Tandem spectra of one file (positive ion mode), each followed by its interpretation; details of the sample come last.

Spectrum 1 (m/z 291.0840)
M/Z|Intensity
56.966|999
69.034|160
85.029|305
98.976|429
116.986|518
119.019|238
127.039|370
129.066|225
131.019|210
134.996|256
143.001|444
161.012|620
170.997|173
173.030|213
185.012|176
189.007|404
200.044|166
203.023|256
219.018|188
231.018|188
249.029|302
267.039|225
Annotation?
Low-mass fragments fit 129.066 C5H9N2O2+, 127.039 C6H7O3+. CE 27.5.

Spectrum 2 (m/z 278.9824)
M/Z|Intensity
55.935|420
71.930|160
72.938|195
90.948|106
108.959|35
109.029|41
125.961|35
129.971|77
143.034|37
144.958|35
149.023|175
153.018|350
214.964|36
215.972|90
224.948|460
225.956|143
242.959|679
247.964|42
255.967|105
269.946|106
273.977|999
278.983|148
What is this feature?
Likely inorganic or metal-containing ion. Confidence 0.80. CE 27.5.

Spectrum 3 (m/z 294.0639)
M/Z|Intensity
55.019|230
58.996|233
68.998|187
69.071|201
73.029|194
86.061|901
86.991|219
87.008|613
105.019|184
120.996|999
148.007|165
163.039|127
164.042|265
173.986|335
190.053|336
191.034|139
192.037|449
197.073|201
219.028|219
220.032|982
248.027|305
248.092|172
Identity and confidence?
Precursor loses C6H10O4 to 148.007. Low-mass fragments fit 105.019 C3H5O4+. CE 27.5.

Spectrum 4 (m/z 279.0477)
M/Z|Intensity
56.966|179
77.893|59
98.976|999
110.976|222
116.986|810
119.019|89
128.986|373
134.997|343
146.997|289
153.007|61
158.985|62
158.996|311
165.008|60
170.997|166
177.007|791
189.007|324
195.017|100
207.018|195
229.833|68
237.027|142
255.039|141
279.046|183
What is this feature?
Likely calcium adduct ion: CaC5H16N2O7Na+. Confidence 0.68. CE 27.5.

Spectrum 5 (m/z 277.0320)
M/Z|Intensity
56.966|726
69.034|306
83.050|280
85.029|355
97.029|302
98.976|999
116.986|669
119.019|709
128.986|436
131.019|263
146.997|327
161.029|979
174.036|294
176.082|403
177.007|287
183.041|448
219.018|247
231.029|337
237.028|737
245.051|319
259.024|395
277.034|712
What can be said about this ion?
Likely calcium adduct ion: CaC5H14N2O7Na+. Confidence 0.62. CE 27.5.

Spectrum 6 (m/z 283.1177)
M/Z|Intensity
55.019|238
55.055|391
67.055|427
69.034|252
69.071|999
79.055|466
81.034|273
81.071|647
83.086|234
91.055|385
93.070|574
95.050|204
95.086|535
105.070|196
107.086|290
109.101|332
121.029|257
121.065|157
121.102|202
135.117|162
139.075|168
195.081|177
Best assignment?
Tentatively 4-Hydroxystyrene 4-O-galactopyranoside, C=Cc1ccc(OC2OC(CO)C(O)C(O)C2O)cc1 or a related isomer (C14H18O6, [M+H]+). Confidence 0.63. CE 27.5.
Peaks: 139.075: C8H11O2+ | 135.117: C10H15+ | 121.102: C9H13+ | 121.065: C8H9O+ | 121.029: C7H5O2+ | 109.101: C8H13+ | 107.086: C8H11+ | 105.070: C8H9+ | 95.086: C7H11+ | 95.050: C6H7O+ | 93.070: C7H9+ | 91.055: C7H7+ | 83.086: C6H11+ | 81.071: C6H9+ | 81.034: C5H5O+ | 79.055: C6H7+ | 69.071: C5H9+ | 69.034: C4H5O+ | 67.055: C5H7+ | 55.055: C4H7+ | 55.019: C3H3O+
Chance of each structure for C14H18O6 [M+H]+: 63% 4-Hydroxystyrene 4-O-galactopyranoside, C=Cc1ccc(OC2OC(CO)C(O)C(O)C2O)cc1 | 5% OCC1OC2OCC(c3ccccc3)OC2C(O)C1O | 4% 2-(hydroxymethyl)-6-(2-phenylethenoxy)oxane-3,4,5-triol, OCC1OC(OC=Cc2ccccc2)C(O)C(O)C1O | 28% none of these

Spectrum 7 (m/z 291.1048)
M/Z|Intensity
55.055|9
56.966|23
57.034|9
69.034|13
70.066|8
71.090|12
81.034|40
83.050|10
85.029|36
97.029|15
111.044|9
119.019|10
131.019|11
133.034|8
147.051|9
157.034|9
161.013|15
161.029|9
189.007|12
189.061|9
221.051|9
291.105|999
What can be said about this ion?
Low-mass fragments fit 111.044 C6H7O2+, 97.029 C5H5O2+, 85.029 C4H5O2+, 81.034 C5H5O+. CE 27.5.

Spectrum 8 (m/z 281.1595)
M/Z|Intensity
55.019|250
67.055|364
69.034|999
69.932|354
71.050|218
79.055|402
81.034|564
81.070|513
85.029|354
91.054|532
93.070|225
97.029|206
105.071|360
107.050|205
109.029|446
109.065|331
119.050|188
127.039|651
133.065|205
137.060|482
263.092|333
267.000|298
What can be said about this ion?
Low-mass fragments fit 97.029 C5H5O2+, 81.070 C6H9+, 81.034 C5H5O+, 79.055 C6H7+. CE 27.5.

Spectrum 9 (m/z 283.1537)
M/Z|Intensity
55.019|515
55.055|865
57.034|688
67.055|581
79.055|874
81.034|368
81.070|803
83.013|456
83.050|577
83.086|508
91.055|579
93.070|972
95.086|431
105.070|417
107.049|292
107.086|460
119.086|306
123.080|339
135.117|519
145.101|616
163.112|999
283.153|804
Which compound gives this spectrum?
Ion C15H23O5+, likely [M+H]+ of C15H22O5; structure open. Confidence 0.81. CE 27.5.
Peaks: 283.153: precursor | 163.112: C11H15O+ | 145.101: C11H13+ | 135.117: C10H15+ | 123.080: C8H11O+ | 119.086: C9H11+ | 107.086: C8H11+ | 107.049: C7H7O+ | 105.070: C8H9+ | 95.086: C7H11+ | 93.070: C7H9+ | 91.055: C7H7+ | 83.086: C6H11+ | 83.050: C5H7O+ | 83.013: C4H3O2+ | 81.070: C6H9+ | 81.034: C5H5O+ | 79.055: C6H7+ | 67.055: C5H7+ | 57.034: C3H5O+ | 55.055: C4H7+ | 55.019: C3H3O+

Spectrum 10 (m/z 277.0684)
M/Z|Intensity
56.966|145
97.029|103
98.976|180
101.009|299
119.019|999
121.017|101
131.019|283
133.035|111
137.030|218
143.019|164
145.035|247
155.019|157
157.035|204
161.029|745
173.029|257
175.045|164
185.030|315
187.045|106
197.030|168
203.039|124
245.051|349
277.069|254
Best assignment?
Low-mass fragments fit 97.029 C5H5O2+. CE 27.5.

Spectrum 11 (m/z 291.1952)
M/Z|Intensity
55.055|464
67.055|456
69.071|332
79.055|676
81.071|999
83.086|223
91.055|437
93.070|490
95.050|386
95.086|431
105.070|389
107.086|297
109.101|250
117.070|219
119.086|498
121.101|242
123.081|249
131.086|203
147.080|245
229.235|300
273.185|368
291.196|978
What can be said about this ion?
Precursor loses H2O to 273.185. Low-mass fragments fit 131.086 C10H11+, 123.081 C8H11O+, 121.101 C9H13+, 119.086 C9H11+, 117.070 C9H9+, 109.101 C8H13+, 107.086 C8H11+, 105.070 C8H9+, 95.086 C7H11+, 95.050 C6H7O+, 93.070 C7H9+, 91.055 C7H7+, 83.086 C6H11+. CE 27.5.

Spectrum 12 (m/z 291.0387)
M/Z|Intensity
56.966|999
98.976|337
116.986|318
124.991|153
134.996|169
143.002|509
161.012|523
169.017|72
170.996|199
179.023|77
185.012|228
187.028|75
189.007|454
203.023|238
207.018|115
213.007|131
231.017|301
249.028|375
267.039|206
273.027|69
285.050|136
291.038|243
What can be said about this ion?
Likely calcium adduct ion: CaC9H15O8+. Confidence 0.93. CE 27.5.

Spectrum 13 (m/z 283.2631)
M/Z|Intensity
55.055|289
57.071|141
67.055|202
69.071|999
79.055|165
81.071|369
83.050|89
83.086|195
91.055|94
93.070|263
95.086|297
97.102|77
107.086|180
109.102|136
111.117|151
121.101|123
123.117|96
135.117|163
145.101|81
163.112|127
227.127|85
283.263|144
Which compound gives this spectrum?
Ion C18H35O2+, likely [M+H]+ of C18H34O2; structure open. Confidence 0.77. CE 27.5.
Peaks: 283.263: precursor | 135.117: C10H15+ | 123.117: C9H15+ | 121.101: C9H13+ | 111.117: C8H15+ | 109.102: C8H13+ | 107.086: C8H11+ | 97.102: C7H13+ | 95.086: C7H11+ | 93.070: C7H9+ | 91.055: C7H7+ | 83.086: C6H11+ | 83.050: C5H7O+ | 81.071: C6H9+ | 79.055: C6H7+ | 69.071: C5H9+ | 67.055: C5H7+ | 57.071: C4H9+ | 55.055: C4H7+

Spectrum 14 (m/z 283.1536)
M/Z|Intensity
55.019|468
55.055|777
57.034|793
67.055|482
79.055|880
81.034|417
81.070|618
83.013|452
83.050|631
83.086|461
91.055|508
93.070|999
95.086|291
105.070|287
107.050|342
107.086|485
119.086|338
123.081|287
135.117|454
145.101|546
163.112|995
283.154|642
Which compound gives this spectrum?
Ion C15H23O5+, likely [M+H]+ of C15H22O5; structure open. Confidence 0.81. CE 27.5.
Peaks: 283.154: precursor | 163.112: C11H15O+ | 145.101: C11H13+ | 135.117: C10H15+ | 123.081: C8H11O+ | 119.086: C9H11+ | 107.086: C8H11+ | 107.050: C7H7O+ | 105.070: C8H9+ | 95.086: C7H11+ | 93.070: C7H9+ | 91.055: C7H7+ | 83.086: C6H11+ | 83.050: C5H7O+ | 83.013: C4H3O2+ | 81.070: C6H9+ | 81.034: C5H5O+ | 79.055: C6H7+ | 67.055: C5H7+ | 57.034: C3H5O+ | 55.055: C4H7+ | 55.019: C3H3O+

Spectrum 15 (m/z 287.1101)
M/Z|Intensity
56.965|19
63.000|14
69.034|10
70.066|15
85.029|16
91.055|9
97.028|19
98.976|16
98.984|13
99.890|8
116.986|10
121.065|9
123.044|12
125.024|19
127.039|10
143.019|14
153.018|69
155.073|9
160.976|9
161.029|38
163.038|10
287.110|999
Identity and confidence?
Low-mass fragments fit 123.044 C7H7O2+, 121.065 C8H9O+, 97.028 C5H5O2+, 85.029 C4H5O2+. CE 27.5.

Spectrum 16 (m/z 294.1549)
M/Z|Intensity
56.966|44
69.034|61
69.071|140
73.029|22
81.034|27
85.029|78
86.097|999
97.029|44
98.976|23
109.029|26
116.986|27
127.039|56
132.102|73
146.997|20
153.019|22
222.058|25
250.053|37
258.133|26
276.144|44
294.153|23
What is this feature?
Tentatively CC(C)CC(N)C(=O)OCC(O)C(O)C(O)C(O)C=O or a related isomer (C12H23NO7, [M+H]+). Confidence 0.51. CE 27.5.
Peaks: 294.153: precursor | 276.144: C12H22NO6+ loss of H2O | 132.102: C6H14NO2+ | 127.039: C6H7O3+ | 97.029: C5H5O2+ | 86.097: C5H12N+ | 85.029: C4H5O2+ | 69.071: C5H9+ | 69.034: C4H5O+
Chance of each structure for C12H23NO7 [M+H]+: 51% CC(C)CC(N)C(=O)OCC(O)C(O)C(O)C(O)C=O | 5% CC(C)CC(N)C(=O)OCC1OC(O)C(O)C(O)C1O | 4% CC(C)CC(N)C(=O)OC1C(O)OC(CO)C(O)C1O | 3% CCC(C)C(N)C(=O)OCC(O)C(O)C(O)C(O)C=O | 3% CC(C)CC(N)C(=O)OC(C=O)C(O)C(O)C(O)CO | 34% none of these

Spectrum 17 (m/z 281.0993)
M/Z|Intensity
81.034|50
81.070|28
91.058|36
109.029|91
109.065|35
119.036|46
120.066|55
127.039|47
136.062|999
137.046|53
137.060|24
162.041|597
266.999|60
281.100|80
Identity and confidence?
[M+H]+ of C10H12N6O4; best candidate, uncertain: 3-hydroxy-2-(7H-purin-6-ylcarbamoylamino)butanoic acid, CC(O)C(NC(=O)Nc1ncnc2nc[nH]c12)C(=O)O. Confidence 0.64. CE 27.5.
Peaks: 281.100: precursor | 162.041: C6H4N5O+ | 137.046: C5H5N4O+ | 136.062: C5H6N5+ | 127.039: C6H7O3+ | 120.066: C4H10NO3+ | 119.036: C5H3N4+ | 109.029: C6H5O2+ | 81.034: C5H5O+
Chance of each structure for C10H12N6O4 [M+H]+: 64% 3-hydroxy-2-(7H-purin-6-ylcarbamoylamino)butanoic acid, CC(O)C(NC(=O)Nc1ncnc2nc[nH]c12)C(=O)O | 36% none of these

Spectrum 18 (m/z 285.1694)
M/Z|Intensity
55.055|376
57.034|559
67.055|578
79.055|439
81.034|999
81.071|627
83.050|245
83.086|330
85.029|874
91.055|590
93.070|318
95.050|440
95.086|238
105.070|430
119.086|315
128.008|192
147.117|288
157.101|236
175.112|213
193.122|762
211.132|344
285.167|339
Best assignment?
Ion C15H25O5+, likely [M+H]+ of C15H24O5; structure open. Confidence 0.72. CE 27.5.
Peaks: 285.167: precursor | 211.132: C12H19O3+ loss of C3H6O2 | 193.122: C12H17O2+ loss of C3H8O3 | 175.112: C12H15O+ | 157.101: C12H13+ | 147.117: C11H15+ | 119.086: C9H11+ | 105.070: C8H9+ | 95.086: C7H11+ | 95.050: C6H7O+ | 93.070: C7H9+ | 91.055: C7H7+ | 85.029: C4H5O2+ | 83.086: C6H11+ | 83.050: C5H7O+ | 81.071: C6H9+ | 81.034: C5H5O+ | 79.055: C6H7+ | 67.055: C5H7+ | 57.034: C3H5O+ | 55.055: C4H7+
Chance of each structure for C15H24O5 [M+H]+: 11% O=C(CCCCCCCc1ccco1)OCC(O)CO (in silico) | 10% CCC=CCC1C(=O)CCC1CC(=O)OCC(O)CO | 79% none of these

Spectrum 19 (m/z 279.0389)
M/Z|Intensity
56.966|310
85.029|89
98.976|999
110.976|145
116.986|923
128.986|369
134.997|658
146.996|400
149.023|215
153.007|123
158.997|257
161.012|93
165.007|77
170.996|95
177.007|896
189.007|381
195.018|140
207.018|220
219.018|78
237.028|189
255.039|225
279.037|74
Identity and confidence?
Likely calcium adduct ion: CaC8H15O8+. Confidence 0.93. CE 27.5.

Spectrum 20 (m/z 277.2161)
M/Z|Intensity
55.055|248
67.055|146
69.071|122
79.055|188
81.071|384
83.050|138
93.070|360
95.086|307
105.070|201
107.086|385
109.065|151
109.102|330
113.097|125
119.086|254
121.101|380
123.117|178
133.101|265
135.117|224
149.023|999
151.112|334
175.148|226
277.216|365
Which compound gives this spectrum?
Ion formula C18H29O2+; adduct and structure open. Confidence 1.00. CE 27.5.
Peaks: 277.216: precursor | 175.148: C13H19+ | 151.112: C10H15O+ | 135.117: C10H15+ | 133.101: C10H13+ | 123.117: C9H15+ | 121.101: C9H13+ | 119.086: C9H11+ | 113.097: C7H13O+ | 109.102: C8H13+ | 109.065: C7H9O+ | 107.086: C8H11+ | 105.070: C8H9+ | 95.086: C7H11+ | 93.070: C7H9+ | 83.050: C5H7O+ | 81.071: C6H9+ | 79.055: C6H7+ | 69.071: C5H9+ | 67.055: C5H7+ | 55.055: C4H7+

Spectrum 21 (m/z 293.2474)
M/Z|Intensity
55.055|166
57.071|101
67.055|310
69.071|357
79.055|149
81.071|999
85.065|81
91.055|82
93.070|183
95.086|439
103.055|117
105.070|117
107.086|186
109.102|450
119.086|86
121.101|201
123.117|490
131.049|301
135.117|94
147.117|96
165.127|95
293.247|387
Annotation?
A weak lead: FA 18:3 methyl ester, C19H32O2, [M+H]+. Confidence 0.56. CE 27.5.
Peaks: 293.247: precursor | 165.127: C11H17O+ | 147.117: C11H15+ | 135.117: C10H15+ | 123.117: C9H15+ | 121.101: C9H13+ | 119.086: C9H11+ | 109.102: C8H13+ | 107.086: C8H11+ | 105.070: C8H9+ | 103.055: C8H7+ | 95.086: C7H11+ | 93.070: C7H9+ | 91.055: C7H7+ | 85.065: C5H9O+ | 81.071: C6H9+ | 79.055: C6H7+ | 69.071: C5H9+ | 67.055: C5H7+ | 57.071: C4H9+ | 55.055: C4H7+

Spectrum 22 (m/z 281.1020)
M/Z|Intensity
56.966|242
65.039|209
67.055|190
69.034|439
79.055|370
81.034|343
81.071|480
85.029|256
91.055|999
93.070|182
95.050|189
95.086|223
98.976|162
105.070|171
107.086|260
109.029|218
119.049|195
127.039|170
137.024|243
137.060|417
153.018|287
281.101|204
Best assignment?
Ion formula probably C14H17O6+. Confidence 0.78. CE 27.5.
Peaks: 281.101: precursor | 153.018: C7H5O4+ | 137.060: C8H9O2+ | 137.024: C7H5O3+ | 127.039: C6H7O3+ | 119.049: C8H7O+ | 109.029: C6H5O2+ | 107.086: C8H11+ | 105.070: C8H9+ | 95.086: C7H11+ | 95.050: C6H7O+ | 93.070: C7H9+ | 91.055: C7H7+ | 85.029: C4H5O2+ | 81.071: C6H9+ | 81.034: C5H5O+ | 79.055: C6H7+ | 69.034: C4H5O+ | 67.055: C5H7+ | 65.039: C5H5+

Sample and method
Species named by the depositors: Triadica sebifera
MS platform: Q Exactive
Data set: Reference metabolome of Triadica sebifera, several tissues, redundant spectra removed
